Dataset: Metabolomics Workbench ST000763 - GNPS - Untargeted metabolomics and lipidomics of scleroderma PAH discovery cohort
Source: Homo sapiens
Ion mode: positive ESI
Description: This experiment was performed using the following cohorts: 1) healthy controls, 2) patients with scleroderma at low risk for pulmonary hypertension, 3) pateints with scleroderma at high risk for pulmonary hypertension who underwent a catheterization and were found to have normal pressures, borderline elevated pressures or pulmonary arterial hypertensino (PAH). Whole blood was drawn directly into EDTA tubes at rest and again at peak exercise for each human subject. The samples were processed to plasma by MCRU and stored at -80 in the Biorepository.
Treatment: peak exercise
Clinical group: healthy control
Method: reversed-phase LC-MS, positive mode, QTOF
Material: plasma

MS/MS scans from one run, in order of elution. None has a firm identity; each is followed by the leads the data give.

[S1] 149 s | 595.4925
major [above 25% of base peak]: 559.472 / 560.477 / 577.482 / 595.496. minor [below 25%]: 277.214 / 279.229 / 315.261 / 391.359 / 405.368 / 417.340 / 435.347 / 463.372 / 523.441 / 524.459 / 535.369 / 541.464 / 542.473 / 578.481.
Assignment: C36H67O6+; most likely C36H66O6 as [M+H]+. No structure assigned.
Annotated peaks: 595.496 C36H67O6+ (precursor); 577.482 C36H65O5+ loss of H2O; 560.477 C36H64O4+•; 559.472 C36H63O4+ loss of 2 H2O; 541.464 C36H61O3+ loss of 3 H2O; 435.347 C27H47O4+ loss of C9H20O2; 391.359 C26H47O2+

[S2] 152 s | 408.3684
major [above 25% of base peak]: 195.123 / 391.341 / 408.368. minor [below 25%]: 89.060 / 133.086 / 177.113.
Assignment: Tentatively 2-[2-[2-(2-tetradecoxyethoxy)ethoxy]ethoxy]ethanol, CCCCCCCCCCCCCCOCCOCCOCCOCCO or a related isomer (C22H46O5, [M+NH4]+).
Annotated peaks: 408.368 C22H50NO5+ (precursor); 391.341 C22H47O5+ loss of NH3; 195.123 C8H19O5+
Possible structures for C22H46O5 [M+NH4]+ (probability): 2-[2-[2-(2-tetradecoxyethoxy)ethoxy]ethoxy]ethanol, CCCCCCCCCCCCCCOCCOCCOCCOCCO 0.51; not listed 0.49

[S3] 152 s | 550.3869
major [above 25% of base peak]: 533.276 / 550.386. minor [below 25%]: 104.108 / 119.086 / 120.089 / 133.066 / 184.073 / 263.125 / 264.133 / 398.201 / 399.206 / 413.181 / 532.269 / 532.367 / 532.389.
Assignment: Ion formula C28H57NO7P+; adduct and structure open.

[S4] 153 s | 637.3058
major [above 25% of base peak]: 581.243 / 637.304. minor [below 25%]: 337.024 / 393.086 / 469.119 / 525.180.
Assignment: Ion formula probably C33H51O8P2+. This ion alone may not settle the call.
Annotated peaks: 637.304 C33H51O8P2+ (precursor); 581.243 C29H43O8P2+ loss of C4H8; 525.180 C25H35O8P2+ loss of C8H16; 469.119 C21H27O8P2+ loss of C12H24; 393.086 C15H23O8P2+

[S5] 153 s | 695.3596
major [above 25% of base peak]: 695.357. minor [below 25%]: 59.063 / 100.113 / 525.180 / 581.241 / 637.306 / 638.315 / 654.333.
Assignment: Ion formula probably C35H57N2O8P2+. This ion alone may not settle the call.
Annotated peaks: 695.357 C35H57N2O8P2+ (precursor); 654.333 C33H54NO8P2+ loss of C2H3N; 637.306 C33H51O8P2+ loss of C2H6N2; 581.241 C29H43O8P2+ loss of C6H14N2; 525.180 C25H35O8P2+ loss of C10H22N2; 100.113 C6H14N+

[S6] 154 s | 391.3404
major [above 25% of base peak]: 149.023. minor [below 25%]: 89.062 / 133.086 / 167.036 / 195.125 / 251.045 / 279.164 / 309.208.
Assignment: Ion formula C22H47O5+; adduct and structure open. This scan alone may not settle the call.

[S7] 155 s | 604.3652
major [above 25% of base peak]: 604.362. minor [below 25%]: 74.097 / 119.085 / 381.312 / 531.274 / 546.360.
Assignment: Fragments with one fitting formula: 119.085 C9H11+, 74.097 C4H12N+.

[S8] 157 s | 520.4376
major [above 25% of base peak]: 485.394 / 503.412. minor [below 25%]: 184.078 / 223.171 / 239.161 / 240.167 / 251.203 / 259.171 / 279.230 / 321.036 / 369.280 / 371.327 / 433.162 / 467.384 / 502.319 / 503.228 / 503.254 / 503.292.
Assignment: Mass differences fit NH3 to 503.412. Tentative formulas, best first: C29H62NO4S+ (31% of fragment height).

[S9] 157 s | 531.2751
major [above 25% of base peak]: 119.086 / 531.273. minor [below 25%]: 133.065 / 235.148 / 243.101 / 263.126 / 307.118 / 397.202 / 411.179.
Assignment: Ion formula probably C33H39O6+. This ion alone may not settle the call.
Annotated peaks: 531.273 C33H39O6+ (precursor); 411.179 C24H27O6+ loss of C9H12; 397.202 C24H29O5+ loss of C9H10O; 307.118 C16H19O6+; 263.126 C15H19O4+; 243.101 C15H15O3+; 235.148 C18H19+; 133.065 C9H9O+; 119.086 C9H11+

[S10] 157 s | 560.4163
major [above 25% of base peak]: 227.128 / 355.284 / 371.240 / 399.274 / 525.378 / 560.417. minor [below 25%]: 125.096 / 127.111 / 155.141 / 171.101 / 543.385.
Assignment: Ion formula probably C30H58NO8+.
Annotated peaks: 560.417 C30H58NO8+ (precursor); 525.378 C30H53O7+ loss of H2O + NH3; 399.274 C22H39O6+ loss of C8H19NO2; 355.284 C21H39O4+; 227.128 C12H19O4+; 171.101 C9H15O3+; 127.111 C8H15O+; 125.096 C8H13O+

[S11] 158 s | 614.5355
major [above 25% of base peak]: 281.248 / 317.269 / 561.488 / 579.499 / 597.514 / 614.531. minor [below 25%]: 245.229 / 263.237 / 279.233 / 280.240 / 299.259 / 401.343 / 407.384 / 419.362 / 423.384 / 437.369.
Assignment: C36H72NO6+; most likely C36H68O6 as [M+NH4]+. No structure assigned.
Annotated peaks: 614.531 C36H72NO6+ (precursor); 579.499 C36H67O5+ loss of H2O + NH3; 561.488 C36H65O4+ loss of 2 H2O + NH3; 423.384 C27H51O3+ loss of C9H21NO3; 317.269 C18H37O4+; 299.259 C18H35O3+; 281.248 C18H33O2+; 279.233 C18H31O2+; 263.237 C18H31O+

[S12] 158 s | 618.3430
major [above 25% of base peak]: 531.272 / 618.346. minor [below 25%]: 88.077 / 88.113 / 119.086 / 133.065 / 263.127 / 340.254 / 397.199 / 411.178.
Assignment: Fragments with one fitting formula: 119.086 C9H11+, 88.113 C5H14N+, 88.077 C4H10NO+. Tentative formulas, best first: C37H48NO7+ (88% of fragment height).

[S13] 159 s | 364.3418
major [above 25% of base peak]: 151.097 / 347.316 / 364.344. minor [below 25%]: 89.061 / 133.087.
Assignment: Likely 2-[2-(2-tetradecoxyethoxy)ethoxy]ethanol, CCCCCCCCCCCCCCOCCOCCOCCO or a close isomer (C20H42O4, [M+NH4]+).
Annotated peaks: 364.344 C20H46NO4+ (precursor); 347.316 C20H43O4+ loss of NH3; 151.097 C6H15O4+
Possible structures for C20H42O4 [M+NH4]+ (probability): 2-[2-(2-tetradecoxyethoxy)ethoxy]ethanol, CCCCCCCCCCCCCCOCCOCCOCCO 0.72; not listed 0.28

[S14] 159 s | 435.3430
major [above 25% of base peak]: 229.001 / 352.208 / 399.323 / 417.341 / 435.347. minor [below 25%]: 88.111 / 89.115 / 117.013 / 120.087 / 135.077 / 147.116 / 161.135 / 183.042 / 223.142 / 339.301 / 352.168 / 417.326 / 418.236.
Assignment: Ion formula probably C25H48NaO4+. This ion alone may not settle the call.

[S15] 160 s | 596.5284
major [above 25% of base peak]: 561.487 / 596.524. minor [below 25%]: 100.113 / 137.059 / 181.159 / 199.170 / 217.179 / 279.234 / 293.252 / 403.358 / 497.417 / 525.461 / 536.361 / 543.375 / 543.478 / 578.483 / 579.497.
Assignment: Fragments with one fitting formula: 100.113 C6H14N+. Tentative formulas, best first: C36H70NO5+ (64% of fragment height).

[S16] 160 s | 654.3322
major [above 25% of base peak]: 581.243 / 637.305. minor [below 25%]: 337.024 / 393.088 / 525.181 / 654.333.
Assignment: [M+NH4]+ of C33H50O8P2; best candidate, uncertain: CC(C)(C)c1ccc(OP2(=O)OCC3(CO2)COP(=O)(Oc2ccc(C(C)(C)C)cc2C(C)(C)C)OC3)c(C(C)(C)C)c1.
Annotated peaks: 654.333 C33H54NO8P2+ (precursor); 637.305 C33H51O8P2+ loss of NH3; 581.243 C29H43O8P2+ loss of C4H11N; 525.181 C25H35O8P2+ loss of C8H19N
Possible structures for C33H50O8P2 [M+NH4]+ (probability): CC(C)(C)c1ccc(OP2(=O)OCC3(CO2)COP(=O)(Oc2ccc(C(C)(C)C)cc2C(C)(C)C)OC3)c(C(C)(C)C)c1 0.63; not listed 0.37

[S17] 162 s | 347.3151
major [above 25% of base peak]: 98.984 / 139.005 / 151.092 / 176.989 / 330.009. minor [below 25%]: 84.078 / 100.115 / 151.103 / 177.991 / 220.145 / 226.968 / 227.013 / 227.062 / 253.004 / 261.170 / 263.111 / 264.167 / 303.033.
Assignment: Ion formula C20H43O4+; adduct and structure open. This scan alone may not settle the call.

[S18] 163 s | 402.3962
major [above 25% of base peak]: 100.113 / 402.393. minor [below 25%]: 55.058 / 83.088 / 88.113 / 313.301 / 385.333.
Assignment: Ion formula C24H52NO3+; adduct and structure open. This scan alone may not settle the call.
Annotated peaks: 402.393 C24H52NO3+ (precursor); 100.113 C6H14N+

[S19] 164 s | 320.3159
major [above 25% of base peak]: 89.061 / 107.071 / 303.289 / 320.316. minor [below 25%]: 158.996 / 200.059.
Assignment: Mass differences fit NH3 to 303.289. Fragments with one fitting formula: 107.071 C4H11O3+.

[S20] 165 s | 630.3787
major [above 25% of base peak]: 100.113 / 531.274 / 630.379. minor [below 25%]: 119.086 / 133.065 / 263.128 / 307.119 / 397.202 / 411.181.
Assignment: Fragments with one fitting formula: 119.086 C9H11+, 100.113 C6H14N+. Tentative formulas, best first: C39H52NO6+ (94% of fragment height).

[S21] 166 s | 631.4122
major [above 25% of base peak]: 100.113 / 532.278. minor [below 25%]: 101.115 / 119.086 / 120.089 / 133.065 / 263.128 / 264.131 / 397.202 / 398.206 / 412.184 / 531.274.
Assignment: Fragments with one fitting formula: 119.086 C9H11+, 100.113 C6H14N+.

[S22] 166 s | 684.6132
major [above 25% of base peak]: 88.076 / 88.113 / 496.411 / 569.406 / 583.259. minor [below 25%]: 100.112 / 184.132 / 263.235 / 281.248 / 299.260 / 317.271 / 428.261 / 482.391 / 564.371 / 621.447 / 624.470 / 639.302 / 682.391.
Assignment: Ion formula probably C41H82NO6+.

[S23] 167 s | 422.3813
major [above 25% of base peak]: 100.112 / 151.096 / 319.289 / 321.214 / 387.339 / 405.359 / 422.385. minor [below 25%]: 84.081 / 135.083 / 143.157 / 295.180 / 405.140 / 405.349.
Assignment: Ion formula probably C23H52NO5+. This scan alone may not settle the call.

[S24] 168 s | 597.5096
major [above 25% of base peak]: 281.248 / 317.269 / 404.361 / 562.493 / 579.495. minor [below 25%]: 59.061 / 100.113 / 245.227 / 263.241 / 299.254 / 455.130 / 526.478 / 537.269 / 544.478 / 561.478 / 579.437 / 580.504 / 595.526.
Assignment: Ion formula probably C36H69O6+.

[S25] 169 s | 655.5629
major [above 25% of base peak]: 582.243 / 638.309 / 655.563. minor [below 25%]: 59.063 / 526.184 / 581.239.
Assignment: Ion formula C38H75N2O6+; adduct and structure open. This ion alone may not settle the call.
